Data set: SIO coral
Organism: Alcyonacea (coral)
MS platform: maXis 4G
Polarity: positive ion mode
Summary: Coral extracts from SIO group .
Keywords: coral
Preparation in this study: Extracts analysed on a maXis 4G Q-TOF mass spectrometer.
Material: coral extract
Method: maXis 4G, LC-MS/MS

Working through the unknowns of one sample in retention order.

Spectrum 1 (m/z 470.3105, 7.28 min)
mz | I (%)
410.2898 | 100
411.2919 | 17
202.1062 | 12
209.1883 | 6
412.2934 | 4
Ion formula probably C25H44NO7+. Estimated probability 0.57.
Assigned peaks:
202.1062 = C9H16NO4+
209.1883 = C14H25O+
410.2898 = C23H40NO5+ (loss of C2H4O2)

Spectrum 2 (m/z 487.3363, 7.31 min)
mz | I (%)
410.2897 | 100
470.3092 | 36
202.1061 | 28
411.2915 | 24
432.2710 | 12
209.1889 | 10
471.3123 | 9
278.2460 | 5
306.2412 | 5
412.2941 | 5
Likely formula C25H43NO7 ([M+NH4]+, ion C25H47N2O7+). Estimated probability 0.80.
Assigned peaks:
202.1061 = C9H16NO4+
209.1889 = C14H25O+
278.2460 = C18H32NO+
306.2412 = C19H32NO2+ (loss of C6H15NO5)
410.2897 = C23H40NO5+ (loss of C2H7NO2)
470.3092 = C25H44NO7+ (loss of NH3)

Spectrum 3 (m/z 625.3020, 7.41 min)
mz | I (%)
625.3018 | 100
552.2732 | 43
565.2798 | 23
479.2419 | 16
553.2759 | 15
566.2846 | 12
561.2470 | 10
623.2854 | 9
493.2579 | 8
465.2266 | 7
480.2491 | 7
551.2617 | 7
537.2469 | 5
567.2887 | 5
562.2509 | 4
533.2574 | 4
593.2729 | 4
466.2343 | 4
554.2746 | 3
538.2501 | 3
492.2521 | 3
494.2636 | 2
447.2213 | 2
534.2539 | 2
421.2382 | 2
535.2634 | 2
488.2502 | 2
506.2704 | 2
Losses from the precursor: C2H4O2 to 565.2798, C5H8O4 to 493.2579, C6H10O4 to 479.2419.

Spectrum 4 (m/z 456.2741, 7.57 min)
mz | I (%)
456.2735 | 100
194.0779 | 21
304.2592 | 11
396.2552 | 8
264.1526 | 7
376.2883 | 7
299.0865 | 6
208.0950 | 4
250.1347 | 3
Ion formula probably C22H43NNaO5S+. This ion alone may not settle the call. Estimated probability 0.53.
Assigned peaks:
194.0779 = C8H13NNaO3+
304.2592 = C18H35NNaO+ (loss of C4H8O4S)
376.2883 = C20H42NO3S+ (loss of C2HNaO2)
456.2735 = precursor

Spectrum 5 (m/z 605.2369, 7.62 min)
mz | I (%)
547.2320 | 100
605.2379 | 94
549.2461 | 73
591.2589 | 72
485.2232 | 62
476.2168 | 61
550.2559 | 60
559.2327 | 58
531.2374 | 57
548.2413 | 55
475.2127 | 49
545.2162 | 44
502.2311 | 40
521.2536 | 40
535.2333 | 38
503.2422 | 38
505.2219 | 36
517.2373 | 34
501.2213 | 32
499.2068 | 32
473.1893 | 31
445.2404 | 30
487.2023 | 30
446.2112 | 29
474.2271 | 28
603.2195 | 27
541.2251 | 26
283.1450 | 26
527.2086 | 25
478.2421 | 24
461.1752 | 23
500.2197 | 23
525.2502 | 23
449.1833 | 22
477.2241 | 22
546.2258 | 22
Losses from the precursor: CH2O2 to 559.2327, C2H4O2 to 545.2162, C2H2O3 to 531.2374.

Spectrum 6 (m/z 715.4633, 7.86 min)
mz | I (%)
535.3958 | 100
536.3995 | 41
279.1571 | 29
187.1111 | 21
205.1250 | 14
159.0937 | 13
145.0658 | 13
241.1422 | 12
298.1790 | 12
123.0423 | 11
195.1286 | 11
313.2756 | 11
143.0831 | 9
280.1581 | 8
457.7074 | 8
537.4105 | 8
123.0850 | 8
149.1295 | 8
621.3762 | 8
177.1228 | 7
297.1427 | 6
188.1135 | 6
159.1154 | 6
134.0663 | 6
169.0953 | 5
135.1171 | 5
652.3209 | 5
Small ions: 159.1154 C12H15+, 135.1171 C10H15+.

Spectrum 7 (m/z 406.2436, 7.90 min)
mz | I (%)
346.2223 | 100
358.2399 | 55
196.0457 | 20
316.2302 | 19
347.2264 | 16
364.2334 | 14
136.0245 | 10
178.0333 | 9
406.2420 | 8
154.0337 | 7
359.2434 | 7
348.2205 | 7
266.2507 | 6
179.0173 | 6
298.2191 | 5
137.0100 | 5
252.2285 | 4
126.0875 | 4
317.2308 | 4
Losses from the precursor: C2H2O to 364.2334, CH4S to 358.2399, C2H4O2 to 346.2223.

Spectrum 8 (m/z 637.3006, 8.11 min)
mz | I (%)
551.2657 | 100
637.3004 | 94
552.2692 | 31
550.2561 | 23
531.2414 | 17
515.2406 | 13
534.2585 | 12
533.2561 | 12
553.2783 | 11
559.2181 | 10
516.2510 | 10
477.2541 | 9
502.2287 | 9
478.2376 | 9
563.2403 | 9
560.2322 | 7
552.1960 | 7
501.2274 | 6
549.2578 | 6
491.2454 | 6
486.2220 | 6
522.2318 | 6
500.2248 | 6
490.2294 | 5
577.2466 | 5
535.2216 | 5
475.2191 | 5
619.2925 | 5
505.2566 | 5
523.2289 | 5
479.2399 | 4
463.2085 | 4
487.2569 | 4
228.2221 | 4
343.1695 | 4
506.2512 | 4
Candidate ion formulas, none certain: C37H41N4O6+, score 0.17.

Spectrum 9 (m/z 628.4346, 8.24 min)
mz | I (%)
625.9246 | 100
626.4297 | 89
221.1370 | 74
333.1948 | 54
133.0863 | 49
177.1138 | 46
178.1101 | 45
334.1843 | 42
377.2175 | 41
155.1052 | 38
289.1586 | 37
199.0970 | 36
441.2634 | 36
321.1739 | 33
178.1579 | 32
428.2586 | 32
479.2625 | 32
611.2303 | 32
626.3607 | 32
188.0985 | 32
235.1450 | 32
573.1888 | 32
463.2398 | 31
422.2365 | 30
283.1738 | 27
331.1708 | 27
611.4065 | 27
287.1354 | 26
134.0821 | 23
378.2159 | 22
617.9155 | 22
Losses from the precursor: NH3 to 611.4065. Small ions: 133.0863 C6H13O3+.

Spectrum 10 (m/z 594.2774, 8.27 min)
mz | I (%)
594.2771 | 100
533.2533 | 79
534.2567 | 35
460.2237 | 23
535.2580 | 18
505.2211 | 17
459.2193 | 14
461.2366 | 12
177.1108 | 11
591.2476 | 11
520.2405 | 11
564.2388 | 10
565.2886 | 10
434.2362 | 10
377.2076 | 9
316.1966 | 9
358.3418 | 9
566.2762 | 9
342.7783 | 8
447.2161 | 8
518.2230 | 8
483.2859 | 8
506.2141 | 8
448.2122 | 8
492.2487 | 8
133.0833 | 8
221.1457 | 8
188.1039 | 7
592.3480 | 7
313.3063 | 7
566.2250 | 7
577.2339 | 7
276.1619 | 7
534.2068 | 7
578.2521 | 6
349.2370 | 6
Candidate ion formulas, none certain: C34H39F3N3OS+, score 0.27.

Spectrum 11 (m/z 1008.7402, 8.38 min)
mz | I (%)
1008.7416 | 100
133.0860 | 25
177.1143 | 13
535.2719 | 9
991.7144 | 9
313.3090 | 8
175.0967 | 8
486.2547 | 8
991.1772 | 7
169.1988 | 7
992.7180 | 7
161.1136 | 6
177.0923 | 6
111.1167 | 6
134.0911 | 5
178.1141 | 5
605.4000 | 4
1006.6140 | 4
Losses from the precursor: NH3 to 991.7144. Small ions: 133.0860 C6H13O3+, 111.1167 C8H15+.

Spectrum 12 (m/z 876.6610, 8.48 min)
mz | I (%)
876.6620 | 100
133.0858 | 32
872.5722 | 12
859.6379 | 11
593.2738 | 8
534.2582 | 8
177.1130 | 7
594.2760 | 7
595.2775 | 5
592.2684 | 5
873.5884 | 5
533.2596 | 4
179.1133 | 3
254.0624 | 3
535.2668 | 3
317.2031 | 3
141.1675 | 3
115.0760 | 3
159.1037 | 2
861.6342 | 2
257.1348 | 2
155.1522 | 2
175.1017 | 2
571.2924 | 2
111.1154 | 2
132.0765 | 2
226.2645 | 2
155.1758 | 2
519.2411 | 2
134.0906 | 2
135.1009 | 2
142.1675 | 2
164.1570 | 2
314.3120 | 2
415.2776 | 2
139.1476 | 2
Small ions: 139.1476 C10H19+, 135.1009 C6H15O3+, 133.0858 C6H13O3+.

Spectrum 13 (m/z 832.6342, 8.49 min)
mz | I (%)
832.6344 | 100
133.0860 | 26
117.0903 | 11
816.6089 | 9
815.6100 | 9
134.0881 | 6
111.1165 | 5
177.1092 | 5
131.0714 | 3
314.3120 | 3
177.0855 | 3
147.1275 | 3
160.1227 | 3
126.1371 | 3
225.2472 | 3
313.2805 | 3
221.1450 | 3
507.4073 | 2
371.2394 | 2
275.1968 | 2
Small ions: 133.0860 C6H13O3+, 111.1165 C8H15+.

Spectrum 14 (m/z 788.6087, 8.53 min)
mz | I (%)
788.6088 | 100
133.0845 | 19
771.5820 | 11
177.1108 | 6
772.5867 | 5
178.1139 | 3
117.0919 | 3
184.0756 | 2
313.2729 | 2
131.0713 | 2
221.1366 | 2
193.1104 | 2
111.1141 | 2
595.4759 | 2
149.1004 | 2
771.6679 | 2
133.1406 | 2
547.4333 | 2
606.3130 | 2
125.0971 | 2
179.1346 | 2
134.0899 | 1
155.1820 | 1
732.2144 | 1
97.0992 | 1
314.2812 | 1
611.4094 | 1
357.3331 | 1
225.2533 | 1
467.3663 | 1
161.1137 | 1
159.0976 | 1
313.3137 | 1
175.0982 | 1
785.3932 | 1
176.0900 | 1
Likely formula C40H82O13 ([M+NH4]+, ion C40H86NO13+). A better scan would help confirm this. Estimated probability 0.70.
Assigned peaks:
133.0845 = C6H13O3+
177.1108 = C8H17O4+
184.0756 = C12H10NO+
221.1366 = C10H21O5+
313.2729 = C19H37O3+
595.4759 = C32H67O9+ (loss of C8H19NO4)
771.5820 = C40H83O13+ (loss of NH3)
788.6088 = precursor
Possible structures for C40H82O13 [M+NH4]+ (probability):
13% CCCCCCCCCCCCCCCCOCCOCCOCCOCCOCCOCCOCCOCCOCCOCCOCCOCCO
87% none of these

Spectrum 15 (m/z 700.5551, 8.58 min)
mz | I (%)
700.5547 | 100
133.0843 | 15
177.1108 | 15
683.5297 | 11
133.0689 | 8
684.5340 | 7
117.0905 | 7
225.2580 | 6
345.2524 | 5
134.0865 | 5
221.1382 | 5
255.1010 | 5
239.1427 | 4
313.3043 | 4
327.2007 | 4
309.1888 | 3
Composition C36H78NO11+; not identified further. Class: Organooxygen compounds. Estimated probability 0.99.
Assigned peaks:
117.0905 = C6H13O2+
177.1108 = C8H17O4+
221.1382 = C10H21O5+
225.2580 = C16H33+
239.1427 = C17H19O+
309.1888 = C14H29O7+
327.2007 = C14H31O8+
683.5297 = C36H75O11+ (loss of NH3)
700.5547 = precursor
